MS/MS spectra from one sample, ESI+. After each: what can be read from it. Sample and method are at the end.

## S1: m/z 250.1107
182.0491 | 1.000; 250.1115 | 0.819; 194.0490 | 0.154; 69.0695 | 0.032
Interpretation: [M+H]+ of C11H15N5S, probably N-(3-methylbut-2-enyl)-2-methylsulfanyl-7H-purin-6-amine, CSc1nc(NCC=C(C)C)c2[nH]cnc2n1. Likely class: Imidazopyrimidines. Retention 10.3 min.
Structure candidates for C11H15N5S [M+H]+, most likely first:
  N-(3-methylbut-2-enyl)-2-methylsulfanyl-7H-purin-6-amine, CSc1nc(NCC=C(C)C)c2[nH]cnc2n1 74%
  none of these 26%
Peak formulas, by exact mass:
  182.0491 C6H8N5S+ (piece *Nc1nc(SC)nc2nc[nH]c12)
  194.0490 C7H8N5S+ (piece *CNc1nc(SC)nc2nc[nH]c12)
  250.1115 C11H16N5S+ (precursor)

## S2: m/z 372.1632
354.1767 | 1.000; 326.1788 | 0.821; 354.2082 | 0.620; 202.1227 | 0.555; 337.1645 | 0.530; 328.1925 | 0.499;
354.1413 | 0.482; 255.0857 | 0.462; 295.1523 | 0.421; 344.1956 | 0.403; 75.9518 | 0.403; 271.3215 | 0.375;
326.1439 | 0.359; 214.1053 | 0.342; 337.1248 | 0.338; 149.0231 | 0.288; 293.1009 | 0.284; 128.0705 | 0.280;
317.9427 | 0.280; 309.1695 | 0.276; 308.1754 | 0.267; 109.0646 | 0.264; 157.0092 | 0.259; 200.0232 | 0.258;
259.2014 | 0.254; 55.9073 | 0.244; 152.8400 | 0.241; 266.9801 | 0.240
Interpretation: The ion is C17H26NO8+. A better scan would help confirm this. Retention 10.3 min.

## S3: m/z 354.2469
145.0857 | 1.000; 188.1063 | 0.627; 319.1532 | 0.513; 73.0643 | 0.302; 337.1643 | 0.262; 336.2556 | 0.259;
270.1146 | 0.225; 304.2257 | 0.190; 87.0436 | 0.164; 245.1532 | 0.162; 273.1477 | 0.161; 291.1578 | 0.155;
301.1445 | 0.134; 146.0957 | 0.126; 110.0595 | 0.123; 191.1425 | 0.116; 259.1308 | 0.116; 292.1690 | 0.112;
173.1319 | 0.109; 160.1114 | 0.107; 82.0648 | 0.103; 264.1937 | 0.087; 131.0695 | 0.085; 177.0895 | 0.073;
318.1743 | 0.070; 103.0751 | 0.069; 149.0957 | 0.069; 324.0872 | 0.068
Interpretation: By mass alone: 149.0957 C10H13O+, 146.0957 C10H12N+, 145.0857 C7H13O3+, 131.0695 C6H11O3+, 110.0595 C6H8NO+, 103.0751 C5H11O2+, 87.0436 C4H7O2+, 82.0648 C5H8N+, 73.0643 C4H9O+. Retention 10.3 min.

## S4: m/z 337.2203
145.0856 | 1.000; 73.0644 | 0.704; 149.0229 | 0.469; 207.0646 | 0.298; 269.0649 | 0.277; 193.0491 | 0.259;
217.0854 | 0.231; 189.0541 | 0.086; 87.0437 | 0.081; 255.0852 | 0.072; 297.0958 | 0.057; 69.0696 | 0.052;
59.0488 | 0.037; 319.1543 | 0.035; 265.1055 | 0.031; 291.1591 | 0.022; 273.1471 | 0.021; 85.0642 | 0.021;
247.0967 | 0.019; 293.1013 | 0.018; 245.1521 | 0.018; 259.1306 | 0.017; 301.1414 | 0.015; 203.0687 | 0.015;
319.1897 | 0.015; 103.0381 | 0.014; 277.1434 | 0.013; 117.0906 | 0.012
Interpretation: Best ion formula, uncertain: C16H33O7+. Another ion of the same compound would help confirm this. Retention 10.4 min.
Peak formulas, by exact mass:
  69.0696 C5H9+
  73.0644 C4H9O+
  87.0437 C4H7O2+
  145.0856 C7H13O3+ (loss of C9H20O4)

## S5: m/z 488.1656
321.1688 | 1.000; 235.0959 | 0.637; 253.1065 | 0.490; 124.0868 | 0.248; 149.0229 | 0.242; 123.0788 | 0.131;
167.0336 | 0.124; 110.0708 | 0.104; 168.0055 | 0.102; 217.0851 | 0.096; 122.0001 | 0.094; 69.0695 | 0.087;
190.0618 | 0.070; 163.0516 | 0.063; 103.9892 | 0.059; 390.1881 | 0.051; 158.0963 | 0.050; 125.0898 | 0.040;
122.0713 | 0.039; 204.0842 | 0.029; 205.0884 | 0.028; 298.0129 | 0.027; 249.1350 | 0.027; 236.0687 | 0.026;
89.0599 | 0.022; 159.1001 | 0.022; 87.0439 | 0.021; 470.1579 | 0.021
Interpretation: By mass alone: 158.0963 C11H12N+, 124.0868 C6H10N3+, 110.0708 C5H8N3+, 69.0695 C5H9+. Retention 10.4 min.

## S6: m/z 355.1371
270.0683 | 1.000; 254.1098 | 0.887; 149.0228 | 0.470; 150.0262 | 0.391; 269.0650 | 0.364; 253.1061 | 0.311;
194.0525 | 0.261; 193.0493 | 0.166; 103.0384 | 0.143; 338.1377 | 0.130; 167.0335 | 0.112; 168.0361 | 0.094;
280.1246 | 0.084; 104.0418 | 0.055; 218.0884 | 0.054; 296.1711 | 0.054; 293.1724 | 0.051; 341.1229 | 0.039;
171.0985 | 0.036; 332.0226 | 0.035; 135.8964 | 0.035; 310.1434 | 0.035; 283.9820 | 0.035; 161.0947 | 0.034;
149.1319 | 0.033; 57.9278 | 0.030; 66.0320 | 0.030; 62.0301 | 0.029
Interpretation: The ion is C17H23O8+. A better scan would help confirm this. Some main peaks are unassigned, so the spectrum may be mixed. Retention 10.4 min.

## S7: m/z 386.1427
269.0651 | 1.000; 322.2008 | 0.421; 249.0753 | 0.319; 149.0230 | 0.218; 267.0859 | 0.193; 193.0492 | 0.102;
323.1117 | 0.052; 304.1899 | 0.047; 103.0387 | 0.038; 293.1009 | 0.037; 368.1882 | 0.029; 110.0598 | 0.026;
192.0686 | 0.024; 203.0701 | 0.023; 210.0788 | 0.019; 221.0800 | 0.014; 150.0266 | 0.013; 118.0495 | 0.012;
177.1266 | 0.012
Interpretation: Likely formula C17H20O9 ([M+NH4]+, ion C17H24NO9+). Retention 10.5 min.
Peak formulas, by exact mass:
  149.0230 C8H5O3+
  193.0492 C10H9O4+ (loss of C7H15NO5)
  249.0753 C13H13O5+ (loss of C4H11NO4)
  267.0859 C13H15O6+ (loss of C4H9NO3)
  269.0651 C12H13O7+ (loss of C5H11NO2)
  323.1117 C16H19O7+ (loss of CH5NO2)

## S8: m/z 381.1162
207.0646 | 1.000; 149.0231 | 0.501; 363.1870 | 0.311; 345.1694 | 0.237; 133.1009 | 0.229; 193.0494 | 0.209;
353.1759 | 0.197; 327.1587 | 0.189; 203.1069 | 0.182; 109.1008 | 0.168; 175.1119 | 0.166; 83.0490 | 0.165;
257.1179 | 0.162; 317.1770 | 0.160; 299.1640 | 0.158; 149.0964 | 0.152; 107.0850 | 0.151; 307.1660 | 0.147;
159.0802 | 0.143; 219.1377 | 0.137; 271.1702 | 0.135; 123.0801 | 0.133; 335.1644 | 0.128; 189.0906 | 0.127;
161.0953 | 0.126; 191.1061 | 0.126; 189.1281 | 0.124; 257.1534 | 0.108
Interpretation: Best ion formula, uncertain: C18H21O9+. Retention 10.5 min.
Peak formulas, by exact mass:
  83.0490 C5H7O+
  107.0850 C8H11+
  109.1008 C8H13+
  123.0801 C8H11O+
  133.1009 C10H13+
  149.0231 C8H5O3+
  149.0964 C10H13O+
  159.0802 C11H11O+
  161.0953 C11H13O+
  175.1119 C12H15O+
  189.0906 C12H13O2+ (loss of C6H8O7)
  191.1061 C12H15O2+ (loss of C6H6O7)
  193.0494 C10H9O4+ (loss of C8H12O5)
  203.1069 C13H15O2+ (loss of C5H6O7)
  207.0646 C11H11O4+ (loss of C7H10O5)
  219.1377 C14H19O2+ (loss of C4H2O7)

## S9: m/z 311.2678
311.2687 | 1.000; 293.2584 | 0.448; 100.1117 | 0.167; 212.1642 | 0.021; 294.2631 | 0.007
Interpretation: [M+H]+ of C18H34N2O2; best candidate, uncertain: 1,8-diazacycloicosane-9,20-dione, O=C1CCCCCCCCCCC(=O)NCCCCCCN1. Retention 10.6 min.
Structure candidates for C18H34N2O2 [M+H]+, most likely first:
  1,8-diazacycloicosane-9,20-dione, O=C1CCCCCCCCCCC(=O)NCCCCCCN1 52%
  none of these 48%
Peak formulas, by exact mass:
  100.1117 C6H14N+
  212.1642 C12H22NO2+ (loss of C6H13N)
  293.2584 C18H33N2O+ (loss of H2O)
  311.2687 C18H35N2O2+ (precursor)

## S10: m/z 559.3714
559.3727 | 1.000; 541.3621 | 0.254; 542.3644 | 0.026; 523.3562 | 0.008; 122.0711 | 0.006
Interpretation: Best ion formula, uncertain: C32H51N2O6+. Retention 10.6 min.
Structure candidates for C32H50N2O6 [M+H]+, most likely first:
  CC1CC(C)CC(C)C(O)C(C#N)=CC=CCC(C2CCCC2C(=O)N2CCOCC2)OC(=O)CC(O)C(C)C1 12%
  CC1(C)CC(C(CC(=O)O)NC(=O)CON=C2C=C3CCC4C(CCC5(C)C4CCC5(C)O)C3(C)CC2)CCO1 4%
  none of these 84%
Peak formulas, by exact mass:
  541.3621 C32H49N2O5+ (loss of H2O)
  559.3727 C32H51N2O6+ (precursor)

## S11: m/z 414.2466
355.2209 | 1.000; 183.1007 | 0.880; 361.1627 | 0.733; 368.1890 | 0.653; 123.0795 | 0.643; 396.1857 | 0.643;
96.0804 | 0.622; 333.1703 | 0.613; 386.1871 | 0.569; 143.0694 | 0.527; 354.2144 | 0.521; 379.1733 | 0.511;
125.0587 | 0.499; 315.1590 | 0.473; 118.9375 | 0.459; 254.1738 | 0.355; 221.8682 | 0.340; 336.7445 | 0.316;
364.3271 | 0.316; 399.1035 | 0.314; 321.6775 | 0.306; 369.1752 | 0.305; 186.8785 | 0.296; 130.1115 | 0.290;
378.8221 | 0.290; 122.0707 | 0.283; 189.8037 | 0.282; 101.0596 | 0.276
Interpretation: The ion is C21H36NO7+. A better scan would help confirm this. Retention 10.7 min.

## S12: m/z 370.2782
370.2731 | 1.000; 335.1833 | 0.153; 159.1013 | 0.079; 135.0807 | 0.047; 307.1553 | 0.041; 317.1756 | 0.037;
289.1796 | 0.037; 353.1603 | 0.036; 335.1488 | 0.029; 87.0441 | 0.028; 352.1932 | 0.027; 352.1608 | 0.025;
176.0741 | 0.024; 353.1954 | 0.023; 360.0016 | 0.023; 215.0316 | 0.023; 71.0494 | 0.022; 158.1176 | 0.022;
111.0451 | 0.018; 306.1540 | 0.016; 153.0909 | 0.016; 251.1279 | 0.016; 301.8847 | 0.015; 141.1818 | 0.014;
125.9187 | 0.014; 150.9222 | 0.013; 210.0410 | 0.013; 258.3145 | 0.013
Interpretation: By mass alone: 159.1013 C8H15O3+, 158.1176 C8H16NO2+, 153.0909 C9H13O2+, 87.0441 C4H7O2+, 71.0494 C4H7O+. Retention 10.7 min.

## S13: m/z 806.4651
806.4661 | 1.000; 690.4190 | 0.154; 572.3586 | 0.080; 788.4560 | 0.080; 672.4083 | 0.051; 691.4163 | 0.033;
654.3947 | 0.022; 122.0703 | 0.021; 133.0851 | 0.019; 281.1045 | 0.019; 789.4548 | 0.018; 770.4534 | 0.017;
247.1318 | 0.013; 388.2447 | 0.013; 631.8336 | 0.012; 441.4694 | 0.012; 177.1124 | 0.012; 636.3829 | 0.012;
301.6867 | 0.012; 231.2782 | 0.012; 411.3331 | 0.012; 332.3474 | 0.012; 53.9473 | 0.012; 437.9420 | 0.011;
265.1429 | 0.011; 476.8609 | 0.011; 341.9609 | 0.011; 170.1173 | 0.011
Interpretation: Neutral losses: H2O to 788.4560. By mass alone: 170.1173 C9H16NO2+, 133.0851 C6H13O3+. Retention 10.8 min.

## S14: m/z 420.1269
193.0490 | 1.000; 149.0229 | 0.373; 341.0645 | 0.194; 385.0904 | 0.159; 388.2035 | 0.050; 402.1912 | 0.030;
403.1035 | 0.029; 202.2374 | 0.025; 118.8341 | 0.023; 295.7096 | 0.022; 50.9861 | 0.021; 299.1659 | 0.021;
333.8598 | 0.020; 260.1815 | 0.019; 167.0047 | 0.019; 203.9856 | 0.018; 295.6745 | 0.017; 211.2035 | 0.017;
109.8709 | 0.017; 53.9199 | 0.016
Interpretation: [M+NH4]+ of C20H18O9; a weak lead is O=C(O)c1ccc(C(=O)OCCOC(=O)c2ccc(C(=O)OCCO)cc2)cc1 or something close to it. Retention 10.8 min.
Structure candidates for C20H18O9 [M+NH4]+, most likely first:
  O=C(O)c1ccc(C(=O)OCCOC(=O)c2ccc(C(=O)OCCO)cc2)cc1 35%
  none of these 65%
Peak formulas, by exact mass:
  149.0229 C8H5O3+
  193.0490 C10H9O4+
  341.0645 C18H13O7+ (loss of C2H9NO2)
  385.0904 C20H17O8+ (loss of H2O + NH3)

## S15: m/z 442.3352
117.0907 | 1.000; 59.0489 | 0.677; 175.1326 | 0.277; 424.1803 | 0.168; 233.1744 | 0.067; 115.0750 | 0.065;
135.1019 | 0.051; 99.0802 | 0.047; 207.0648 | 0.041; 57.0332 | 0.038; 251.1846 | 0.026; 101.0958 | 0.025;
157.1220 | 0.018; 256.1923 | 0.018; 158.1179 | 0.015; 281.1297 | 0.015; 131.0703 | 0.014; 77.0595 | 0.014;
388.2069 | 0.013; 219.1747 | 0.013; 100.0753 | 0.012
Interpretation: [M+NH4]+ of C21H44O8, probably PPG (7), CC(O)COC(C)COC(C)COC(C)COC(C)COC(C)COC(C)CO. Retention 10.9 min.
Structure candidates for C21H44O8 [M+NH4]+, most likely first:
  PPG (7), CC(O)COC(C)COC(C)COC(C)COC(C)COC(C)COC(C)CO 84%
  CC(O)COCC(C)OCC(C)OCC(C)OCC(C)OCC(C)OCC(C)O 3%
  none of these 13%
Peak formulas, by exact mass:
  59.0489 C3H7O+
  99.0802 C6H11O+
  115.0750 C6H11O2+
  117.0907 C6H13O2+
  135.1019 C6H15O3+
  175.1326 C9H19O3+
  233.1744 C12H25O4+

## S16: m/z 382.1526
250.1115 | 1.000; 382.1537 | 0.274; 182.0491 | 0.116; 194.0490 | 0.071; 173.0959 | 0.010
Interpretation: [M+H]+ of C16H23N5O4S, probably CSc1nc(NCC=C(C)C)c2ncn(C3OC(CO)C(O)C3O)c2n1. Retention 11.0 min.
Structure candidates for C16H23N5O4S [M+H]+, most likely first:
  CSc1nc(NCC=C(C)C)c2ncn(C3OC(CO)C(O)C3O)c2n1 73%
  none of these 27%
Peak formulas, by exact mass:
  182.0491 C6H8N5S+
  194.0490 C7H8N5S+ (loss of C9H16O4)
  250.1115 C11H16N5S+ (piece *n1cnc2c(NCC=C(C)C)nc(SC)nc21)
  382.1537 C16H24N5O4S+ (precursor)

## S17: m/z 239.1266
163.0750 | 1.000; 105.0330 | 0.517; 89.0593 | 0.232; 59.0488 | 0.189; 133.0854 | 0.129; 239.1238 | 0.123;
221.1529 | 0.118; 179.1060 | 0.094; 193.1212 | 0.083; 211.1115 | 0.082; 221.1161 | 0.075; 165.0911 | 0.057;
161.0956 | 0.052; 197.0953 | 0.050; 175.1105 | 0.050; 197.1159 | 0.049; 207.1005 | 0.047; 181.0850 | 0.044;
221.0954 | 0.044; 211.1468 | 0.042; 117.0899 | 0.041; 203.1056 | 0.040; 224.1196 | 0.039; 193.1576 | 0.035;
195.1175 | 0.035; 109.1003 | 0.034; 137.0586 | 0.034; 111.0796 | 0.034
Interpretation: Likely formula C13H18O4 ([M+H]+, ion C13H19O4+). Likely class: Benzene and substituted derivatives. A better scan would help confirm this. Retention 11.0 min.
Structure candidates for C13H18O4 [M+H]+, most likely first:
  1-(2-hydroxypropoxy)propan-2-yl benzoate, CC(O)COCC(C)OC(=O)c1ccccc1 7%
  1-(1-hydroxypropan-2-yloxy)propan-2-yl benzoate, CC(CO)OCC(C)OC(=O)c1ccccc1 4%
  none of these 89%
Peak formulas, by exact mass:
  59.0488 C3H7O+ (loss of C10H12O3)
  89.0593 C4H9O2+ (loss of C9H10O2)
  105.0330 C7H5O+ (loss of C6H14O3)
  117.0899 C6H13O2+ (loss of C7H6O2)
  133.0854 C6H13O3+ (loss of C7H6O)
  161.0956 C11H13O+ (loss of C2H6O3)
  163.0750 C10H11O2+ (loss of C3H8O2)
  165.0911 C10H13O2+ (loss of C3H6O2)
  175.1105 C12H15O+ (loss of CH2O2 + H2O)
  179.1060 C11H15O2+ (loss of C2H4O2)
  181.0850 C10H13O3+ (loss of C3H6O)
  193.1212 C12H17O2+ (loss of CH2O2)
  197.1159 C11H17O3+ (loss of C2H2O)
  203.1056 C13H15O2+ (loss of 2 H2O)
  207.1005 C12H15O3+ (loss of CH4O)
  221.1161 C13H17O3+ (loss of H2O)

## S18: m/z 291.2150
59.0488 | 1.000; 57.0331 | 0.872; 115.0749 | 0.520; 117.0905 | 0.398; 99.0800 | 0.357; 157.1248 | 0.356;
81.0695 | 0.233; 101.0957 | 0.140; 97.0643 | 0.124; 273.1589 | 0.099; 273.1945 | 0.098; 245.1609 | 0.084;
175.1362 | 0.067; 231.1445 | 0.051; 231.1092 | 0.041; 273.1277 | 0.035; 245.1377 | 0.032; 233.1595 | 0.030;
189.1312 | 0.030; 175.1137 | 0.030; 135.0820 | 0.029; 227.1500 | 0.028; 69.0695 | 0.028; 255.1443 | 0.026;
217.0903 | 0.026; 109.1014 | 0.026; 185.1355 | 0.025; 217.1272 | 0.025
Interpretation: [M+H]+ of C15H30O5; a weak lead is C=CCOCC(C)OCC(C)OCC(C)OCC(C)O or something close to it. Retention 11.0 min.
Structure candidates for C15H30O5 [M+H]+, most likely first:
  C=CCOCC(C)OCC(C)OCC(C)OCC(C)O 40%
  2-[2-[2-(2-prop-2-enoxypropoxy)propoxy]propoxy]propan-1-ol, C=CCOC(C)COC(C)COC(C)COC(C)CO 18%
  none of these 42%
Peak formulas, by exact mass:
  57.0331 C3H5O+
  59.0488 C3H7O+
  81.0695 C6H9+
  97.0643 C6H9O+ (loss of C9H22O4)
  99.0800 C6H11O+ (loss of C9H20O4)
  101.0957 C6H13O+ (loss of C9H18O4)
  115.0749 C6H11O2+ (loss of C9H20O3)
  117.0905 C6H13O2+ (loss of C9H18O3)

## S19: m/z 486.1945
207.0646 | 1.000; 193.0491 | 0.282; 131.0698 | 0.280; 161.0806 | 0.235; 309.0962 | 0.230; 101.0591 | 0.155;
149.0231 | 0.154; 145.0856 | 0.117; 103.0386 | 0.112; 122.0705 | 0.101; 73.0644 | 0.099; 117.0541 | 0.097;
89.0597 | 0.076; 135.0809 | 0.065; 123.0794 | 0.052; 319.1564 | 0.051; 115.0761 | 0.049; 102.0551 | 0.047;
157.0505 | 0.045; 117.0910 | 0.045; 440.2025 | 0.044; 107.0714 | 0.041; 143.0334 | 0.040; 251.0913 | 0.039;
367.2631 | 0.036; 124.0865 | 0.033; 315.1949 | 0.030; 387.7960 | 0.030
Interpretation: Likely formula C22H28O11 ([M+NH4]+, ion C22H32NO11+). Retention 11.0 min.
Peak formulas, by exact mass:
  73.0644 C4H9O+
  89.0597 C4H9O2+
  101.0591 C5H9O2+
  103.0386 C4H7O3+
  117.0541 C5H9O3+
  117.0910 C6H13O2+
  123.0794 C8H11O+
  131.0698 C6H11O3+
  135.0809 C9H11O+
  145.0856 C7H13O3+
  149.0231 C8H5O3+
  161.0806 C7H13O4+
  193.0491 C10H9O4+
  207.0646 C11H11O4+
  309.0962 C15H17O7+ (loss of C7H15NO4)

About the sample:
Source given for the study: environmental samples
Instrument: LTQ Orbitrap Elite
Study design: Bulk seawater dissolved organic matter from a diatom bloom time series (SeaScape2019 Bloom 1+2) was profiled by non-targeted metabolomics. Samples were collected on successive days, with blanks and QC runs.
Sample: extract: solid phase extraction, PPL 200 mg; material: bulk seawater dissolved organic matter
Project: IIN - SeaScape2019 Bloom1+2 Bulk Water Community Metabolome (DOM)
